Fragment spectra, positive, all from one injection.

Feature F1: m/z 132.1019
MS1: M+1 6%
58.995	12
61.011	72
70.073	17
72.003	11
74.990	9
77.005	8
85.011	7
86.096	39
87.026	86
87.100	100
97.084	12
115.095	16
C6H14NO2+; most likely C6H13NO2 as [M+H]+. No structure assigned. Much of the strong signal is not assigned to this ion. RT 9.3 min. Energy setting: 53.

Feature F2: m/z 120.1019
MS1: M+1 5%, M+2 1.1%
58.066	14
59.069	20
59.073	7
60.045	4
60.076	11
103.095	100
Ion formula probably C5H14NO2+. Much of the strong signal is not assigned to this ion. RT 9.3 min. Energy setting: 53.

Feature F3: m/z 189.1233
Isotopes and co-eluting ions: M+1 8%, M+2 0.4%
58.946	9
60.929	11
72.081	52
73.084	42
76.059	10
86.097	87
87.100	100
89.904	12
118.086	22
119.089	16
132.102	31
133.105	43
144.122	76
C8H17N2O3+; most likely C8H16N2O3 as [M+H]+. No structure assigned. Much of the strong signal is not assigned to this ion. RT 9.4 min. Energy setting: 53.

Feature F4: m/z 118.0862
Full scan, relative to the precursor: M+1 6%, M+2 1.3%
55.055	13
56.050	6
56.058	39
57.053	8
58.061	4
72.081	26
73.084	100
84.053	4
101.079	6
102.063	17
Ion formula C5H12NO2+; adduct and structure open. Much of the strong signal is not assigned to this ion. RT 9.5 min. Energy setting: 53.

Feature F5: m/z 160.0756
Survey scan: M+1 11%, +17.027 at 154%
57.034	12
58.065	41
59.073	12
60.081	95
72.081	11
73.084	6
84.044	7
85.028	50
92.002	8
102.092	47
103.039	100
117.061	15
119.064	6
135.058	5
Ion formula C10H10NO+; adduct and structure open. This scan alone may not settle the call. Much of the strong signal is not assigned to this ion. RT 9.7 min. Energy setting: 53.

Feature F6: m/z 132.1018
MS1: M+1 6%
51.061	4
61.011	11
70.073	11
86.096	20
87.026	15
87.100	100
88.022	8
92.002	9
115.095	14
Ion formula C6H14NO2+; adduct and structure open. May be an in-source fragment. Much of the strong signal is not assigned to this ion. RT 9.7 min. Energy setting: 53.

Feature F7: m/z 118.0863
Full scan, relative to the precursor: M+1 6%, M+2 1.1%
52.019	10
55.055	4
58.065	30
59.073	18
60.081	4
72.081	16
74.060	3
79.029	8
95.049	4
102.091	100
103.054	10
Ion formula C5H12NO2+; adduct and structure open. May be an in-source fragment. RT 9.8 min. Energy setting: 53.

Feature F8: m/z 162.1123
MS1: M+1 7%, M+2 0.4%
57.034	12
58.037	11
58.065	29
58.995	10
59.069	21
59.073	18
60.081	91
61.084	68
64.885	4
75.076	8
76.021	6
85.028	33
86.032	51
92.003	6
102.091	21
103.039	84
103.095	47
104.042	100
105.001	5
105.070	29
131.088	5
Ion formula C7H16NO3+; adduct and structure open. Much of the strong signal is not assigned to this ion. RT 9.8 min. Energy setting: 53.

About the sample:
Organism or sample type: Mus musculus
Instrument: Thermo Q Exactive Orbitrap
Study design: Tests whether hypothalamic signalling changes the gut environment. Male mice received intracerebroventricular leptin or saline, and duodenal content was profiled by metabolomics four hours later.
Time: 4 h after injection
Treatment: vehicle (saline)
Material: duodenum intestinal content
Sample: treatment group: Vehicle; sample source: Intestinal content
Project: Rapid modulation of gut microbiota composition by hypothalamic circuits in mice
